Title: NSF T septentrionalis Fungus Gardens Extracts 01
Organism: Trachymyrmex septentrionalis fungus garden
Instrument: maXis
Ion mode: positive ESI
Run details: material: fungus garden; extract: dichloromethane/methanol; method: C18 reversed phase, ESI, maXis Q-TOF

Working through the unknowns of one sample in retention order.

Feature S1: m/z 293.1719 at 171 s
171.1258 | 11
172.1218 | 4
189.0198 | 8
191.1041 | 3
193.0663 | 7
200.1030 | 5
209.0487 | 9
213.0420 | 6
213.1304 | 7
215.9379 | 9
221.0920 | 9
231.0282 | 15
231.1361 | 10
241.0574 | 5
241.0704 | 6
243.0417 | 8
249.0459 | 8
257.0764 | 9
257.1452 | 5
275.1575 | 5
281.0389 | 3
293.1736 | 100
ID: The ion is C15H26NaO4+. A better scan would help confirm this.

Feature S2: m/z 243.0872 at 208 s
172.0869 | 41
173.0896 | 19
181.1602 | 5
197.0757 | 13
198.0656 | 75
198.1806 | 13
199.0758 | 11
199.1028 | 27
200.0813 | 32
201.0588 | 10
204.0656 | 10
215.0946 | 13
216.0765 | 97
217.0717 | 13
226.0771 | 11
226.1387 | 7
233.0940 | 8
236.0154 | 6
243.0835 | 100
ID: Mass differences fit HCN to 216.0765, HNCO to 200.0813, CH3NO to 198.0656. Candidate ion formulas, none certain: C12H11N4O2+ 0.57. Top candidate: [M+H]+ of C12H10N4O2. Under C12H11N4O2+: fragment formulas: 217.0717 C10H9N4O2+, 216.0765 C11H10N3O2+, 200.0813 C11H10N3O+, 198.0656 C11H8N3O+, 172.0869 C10H10N3+. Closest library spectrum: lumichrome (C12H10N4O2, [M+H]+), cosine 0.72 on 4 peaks; too weak to name it.

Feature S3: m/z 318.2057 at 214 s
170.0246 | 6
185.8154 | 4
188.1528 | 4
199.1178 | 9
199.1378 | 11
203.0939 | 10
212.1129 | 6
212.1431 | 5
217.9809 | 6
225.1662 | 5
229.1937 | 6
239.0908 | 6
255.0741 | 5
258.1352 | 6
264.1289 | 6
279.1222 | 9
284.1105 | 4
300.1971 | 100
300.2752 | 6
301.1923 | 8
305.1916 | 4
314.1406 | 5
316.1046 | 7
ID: The ion is C19H28NO3+.

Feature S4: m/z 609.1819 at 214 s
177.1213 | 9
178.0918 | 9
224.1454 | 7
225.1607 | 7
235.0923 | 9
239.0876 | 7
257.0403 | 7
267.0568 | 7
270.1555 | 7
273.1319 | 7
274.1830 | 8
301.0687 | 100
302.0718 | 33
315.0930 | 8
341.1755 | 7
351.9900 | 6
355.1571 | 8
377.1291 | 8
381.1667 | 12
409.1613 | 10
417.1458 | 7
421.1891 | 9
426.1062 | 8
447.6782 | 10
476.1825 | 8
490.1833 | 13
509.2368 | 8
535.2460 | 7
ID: The ion is C28H33O15+.

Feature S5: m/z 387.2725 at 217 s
178.1174 | 13
187.1489 | 4 (C14H19+)
205.1305 | 100 (C10H18N2NaO+)
205.1809 | 5
206.1320 | 18
250.1600 | 4
282.1080 | 5
338.2018 | 4
ID: The ion is C20H36N4NaO2+. A better scan would help confirm this. Confidence 0.96.

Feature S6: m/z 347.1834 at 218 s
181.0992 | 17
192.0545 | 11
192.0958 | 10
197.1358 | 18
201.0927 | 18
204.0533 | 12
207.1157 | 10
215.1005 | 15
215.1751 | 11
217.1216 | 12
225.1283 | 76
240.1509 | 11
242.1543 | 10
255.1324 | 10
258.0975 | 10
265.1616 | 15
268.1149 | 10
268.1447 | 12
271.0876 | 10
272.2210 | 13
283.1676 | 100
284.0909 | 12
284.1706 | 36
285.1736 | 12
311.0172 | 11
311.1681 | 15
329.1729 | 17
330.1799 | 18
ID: The ion is C20H27O5+. A better scan would help confirm this.

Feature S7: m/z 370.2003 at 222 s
213.1263 | 4 (C15H17O+)
251.1046 | 4
279.1022 | 23
294.1240 | 100 (C19H18O3+•)
295.0956 | 26
295.1295 | 23
296.1055 | 7
310.1203 | 50 (C19H18O4+•)
311.1239 | 9
325.1453 | 24
326.1440 | 7
370.2018 | 5 (precursor)
ID: The ion is C22H28NO4+. A better scan would help confirm this. Confidence 0.98.

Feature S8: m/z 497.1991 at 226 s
177.0618 | 8
201.1370 | 8
211.1337 | 6 (C12H19O3+)
211.1813 | 7
223.1485 | 8 (C17H19+)
225.0424 | 6
229.0865 | 7 (C14H13O3+)
238.1278 | 9
240.1225 | 6
250.1191 | 8
265.0853 | 7 (C17H13O3+)
265.1380 | 6
271.0937 | 6 (C14H16NaO4+)
281.1976 | 8
287.0670 | 6
297.9380 | 7
311.1968 | 7 (C19H28NaO2+)
315.2000 | 7
324.1887 | 6
329.1656 | 6
331.1009 | 100
332.1026 | 37
355.2175 | 6
371.1703 | 8 (C18H27O8+)
411.1561 | 8
479.2474 | 7
495.2837 | 9
497.1968 | 76 (precursor)
ID: Best ion formula, uncertain: C22H34NaO11+. Confidence 0.58.

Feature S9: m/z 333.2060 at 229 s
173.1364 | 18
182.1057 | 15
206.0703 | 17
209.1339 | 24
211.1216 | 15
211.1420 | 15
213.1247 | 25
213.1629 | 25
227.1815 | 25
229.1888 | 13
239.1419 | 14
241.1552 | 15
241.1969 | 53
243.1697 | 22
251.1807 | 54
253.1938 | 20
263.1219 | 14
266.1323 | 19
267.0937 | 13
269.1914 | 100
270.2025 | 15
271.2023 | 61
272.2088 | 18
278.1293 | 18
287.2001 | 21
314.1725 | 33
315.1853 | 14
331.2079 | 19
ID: Best ion formula, uncertain: C20H29O4+. Much of the strong signal is not assigned to this ion.

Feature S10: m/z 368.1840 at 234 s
175.1589 | 6
181.1109 | 6
187.1460 | 6
189.1613 | 9
196.0925 | 7
205.0890 | 6
207.0796 | 6 (C15H11O+)
207.1345 | 6
216.1019 | 5 (C13H14NO2+)
217.1996 | 5
222.1002 | 5
225.1647 | 7
227.1456 | 11
227.1785 | 5 (C17H23+)
233.1158 | 6
236.0843 | 5
241.9599 | 7
257.2340 | 5
265.1457 | 8
285.1300 | 5
292.1633 | 6
296.1247 | 5
309.1599 | 5
338.1380 | 74 (C20H20NO4+ loss of C2H6)
339.1462 | 13 (C20H21NO4+•)
353.1631 | 100 (C21H23NO4+•)
354.1646 | 24
368.1833 | 6 (precursor)
ID: Best ion formula, uncertain: C22H26NO4+. A better scan would help confirm this. Confidence 0.80.
Structure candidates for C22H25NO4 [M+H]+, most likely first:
22% COc1cc2c(C)c3c4c(cc(OC)c(OC)c4c2cc1OC)CCN3C
78% not listed

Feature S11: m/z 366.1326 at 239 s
213.1623 | 8
219.0965 | 4
227.1767 | 6
273.0831 | 4
276.0606 | 5
292.0956 | 5 (C18H14NO3+ loss of C3H6O2)
301.1830 | 5
311.1729 | 4
320.0909 | 100 (C19H14NO4+ loss of C2H6O)
321.0948 | 25
322.1072 | 12 (C19H16NO4+ loss of C2H4O)
323.1060 | 9
336.0848 | 64 (C19H14NO5+ loss of C2H6)
337.0890 | 13
338.1428 | 6
350.0999 | 14
351.1064 | 26
352.1092 | 7
366.1315 | 58 (precursor)
ID: C21H20NO5+; most likely C21H19NO5 as [M+H]+. No structure assigned. A better scan would help confirm this. Confidence 0.74.
Structure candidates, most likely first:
17% 11-methoxyduguesuramine, COc1cc2c(=O)cc3c4c(cc5c(c4c2cc1OC)OCO5)CCN3C as [M+H]+
5% COc1cc2c(cc1OC)-c1c(OC)c(OC)cc3cc[n+](C)c(c13)C2=O as [M]+
78% not listed

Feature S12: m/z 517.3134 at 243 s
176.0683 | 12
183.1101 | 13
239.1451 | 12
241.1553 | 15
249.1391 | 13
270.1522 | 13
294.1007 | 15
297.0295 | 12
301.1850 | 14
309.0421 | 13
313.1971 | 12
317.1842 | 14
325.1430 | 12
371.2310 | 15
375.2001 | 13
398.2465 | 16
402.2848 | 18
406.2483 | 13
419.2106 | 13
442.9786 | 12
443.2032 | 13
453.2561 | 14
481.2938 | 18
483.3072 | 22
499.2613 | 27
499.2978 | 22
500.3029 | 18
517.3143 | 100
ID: Best ion formula, uncertain: C30H45O7+. A better scan would help confirm this. Much of the strong signal is not assigned to this ion.

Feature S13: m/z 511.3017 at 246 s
184.0865 | 3
189.0567 | 3
189.1334 | 3
201.1651 | 3
203.1041 | 3 (C11H16NaO2+)
225.1280 | 4 (C16H17O+)
227.1447 | 3
242.0950 | 4
252.1104 | 7
267.1437 | 3
276.1336 | 4
278.1395 | 4
285.1991 | 3
295.1610 | 3
297.2212 | 3 (C21H29O+)
298.1492 | 4
301.1721 | 3
325.6554 | 5
350.2256 | 8
379.1720 | 4
385.2252 | 4
428.7872 | 3
453.2592 | 51 (C26H38NaO5+ loss of C3H6O)
454.2513 | 9
468.2758 | 4
472.6742 | 4
509.1966 | 4
511.3010 | 100 (precursor)
ID: Best ion formula, uncertain: C29H44NaO6+. This ion alone may not settle the call. Confidence 0.70.

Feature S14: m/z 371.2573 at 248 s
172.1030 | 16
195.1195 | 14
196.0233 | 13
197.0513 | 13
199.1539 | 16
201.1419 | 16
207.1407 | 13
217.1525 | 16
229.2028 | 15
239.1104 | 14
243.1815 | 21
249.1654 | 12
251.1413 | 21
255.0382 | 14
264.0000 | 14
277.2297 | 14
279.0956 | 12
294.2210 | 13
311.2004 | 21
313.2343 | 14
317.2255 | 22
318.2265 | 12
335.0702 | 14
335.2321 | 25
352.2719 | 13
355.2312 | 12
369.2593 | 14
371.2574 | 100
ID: Best ion formula, uncertain: C24H35O3+. A better scan would help confirm this. Much of the strong signal is not assigned to this ion.

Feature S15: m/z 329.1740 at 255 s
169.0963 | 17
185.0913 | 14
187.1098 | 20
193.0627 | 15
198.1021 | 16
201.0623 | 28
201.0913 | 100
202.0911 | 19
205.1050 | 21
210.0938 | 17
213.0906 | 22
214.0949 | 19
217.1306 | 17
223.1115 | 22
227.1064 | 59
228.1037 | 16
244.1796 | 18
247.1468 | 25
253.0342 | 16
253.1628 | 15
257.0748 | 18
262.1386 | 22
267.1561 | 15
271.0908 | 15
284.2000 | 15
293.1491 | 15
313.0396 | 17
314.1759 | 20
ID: The ion is C20H25O4+. Much of the strong signal is not assigned to this ion.

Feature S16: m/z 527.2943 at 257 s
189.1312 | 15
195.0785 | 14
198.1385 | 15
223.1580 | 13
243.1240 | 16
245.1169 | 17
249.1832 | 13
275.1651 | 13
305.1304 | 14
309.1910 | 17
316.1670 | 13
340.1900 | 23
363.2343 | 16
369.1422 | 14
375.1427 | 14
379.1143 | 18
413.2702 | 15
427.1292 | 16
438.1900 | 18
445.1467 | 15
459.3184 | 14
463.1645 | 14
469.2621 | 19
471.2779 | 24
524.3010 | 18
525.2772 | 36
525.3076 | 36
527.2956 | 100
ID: Best ion formula, uncertain: C29H44NaO7+. This ion alone may not settle the call.

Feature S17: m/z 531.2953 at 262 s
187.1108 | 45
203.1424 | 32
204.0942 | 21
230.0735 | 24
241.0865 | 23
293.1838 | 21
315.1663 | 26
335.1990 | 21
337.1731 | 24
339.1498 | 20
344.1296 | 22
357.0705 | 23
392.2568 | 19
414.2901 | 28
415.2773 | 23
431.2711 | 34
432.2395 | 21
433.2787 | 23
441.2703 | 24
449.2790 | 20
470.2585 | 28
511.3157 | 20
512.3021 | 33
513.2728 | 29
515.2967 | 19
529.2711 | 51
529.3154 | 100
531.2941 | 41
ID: Best ion formula, uncertain: C30H43O8+. A better scan would help confirm this. Much of the strong signal is not assigned to this ion.

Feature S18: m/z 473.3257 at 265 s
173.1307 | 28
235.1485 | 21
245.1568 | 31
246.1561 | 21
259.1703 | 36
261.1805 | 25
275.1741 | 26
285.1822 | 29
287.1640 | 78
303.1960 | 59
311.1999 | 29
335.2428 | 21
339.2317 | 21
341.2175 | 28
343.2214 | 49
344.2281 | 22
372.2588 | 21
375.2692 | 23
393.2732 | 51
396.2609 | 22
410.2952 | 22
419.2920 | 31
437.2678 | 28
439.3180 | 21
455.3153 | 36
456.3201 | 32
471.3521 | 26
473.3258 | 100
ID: The ion is C29H45O5+. Much of the strong signal is not assigned to this ion.

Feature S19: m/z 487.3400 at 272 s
203.1427 | 3 (C14H19O+)
205.1626 | 4
214.1830 | 2
217.1225 | 3 (C14H17O2+)
233.1486 | 2
239.1449 | 2
247.1431 | 3
249.1480 | 2 (C15H21O3+)
255.1820 | 3
259.1461 | 2
285.1844 | 2 (C19H25O2+)
287.2028 | 3
317.1999 | 3
329.2125 | 2
351.2252 | 4
361.2026 | 3
393.3038 | 2
411.2459 | 3
439.2302 | 2
441.2946 | 3
451.3172 | 4
452.3227 | 2
467.2289 | 2
469.3289 | 26 (C30H45O4+ loss of H2O)
470.3393 | 5 (C30H46O4+•)
471.3302 | 3
485.3241 | 2
487.3397 | 100 (precursor)
ID: Best ion formula, uncertain: C30H47O5+. Confidence 0.66.
